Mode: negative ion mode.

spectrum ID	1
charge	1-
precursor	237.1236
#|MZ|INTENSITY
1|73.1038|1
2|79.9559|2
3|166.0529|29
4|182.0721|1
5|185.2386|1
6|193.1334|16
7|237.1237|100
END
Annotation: Tentative composition C12H17N2O3-. A better scan would help confirm this. Retention 28.0 min. Collision energy 35.

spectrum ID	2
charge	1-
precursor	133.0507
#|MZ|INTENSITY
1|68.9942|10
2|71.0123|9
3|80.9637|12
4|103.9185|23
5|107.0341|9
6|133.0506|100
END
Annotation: Tentative composition C5H9O4-. A better scan would help confirm this. Retention 27.9 min. Collision energy 35.

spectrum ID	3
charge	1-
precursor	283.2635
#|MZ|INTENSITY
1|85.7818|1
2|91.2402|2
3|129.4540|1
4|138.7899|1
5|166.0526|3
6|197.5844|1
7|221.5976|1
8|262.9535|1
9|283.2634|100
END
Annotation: The ion is C18H35O2-. A better scan would help confirm this. Retention 27.9 min. Collision energy 35.

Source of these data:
Source: Mus musculus
Instrument: Thermo Q Exactive Orbitrap
Preparation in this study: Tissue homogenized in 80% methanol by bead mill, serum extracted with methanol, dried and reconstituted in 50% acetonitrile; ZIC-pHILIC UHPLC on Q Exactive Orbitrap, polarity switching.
Run details: time: embryonic day 15; material: fetal brain; genotype: wild type dam; treatment: 13C-glucose infusion of dam for 3 hours; health: normal pregnancy (euglycemic)
Title: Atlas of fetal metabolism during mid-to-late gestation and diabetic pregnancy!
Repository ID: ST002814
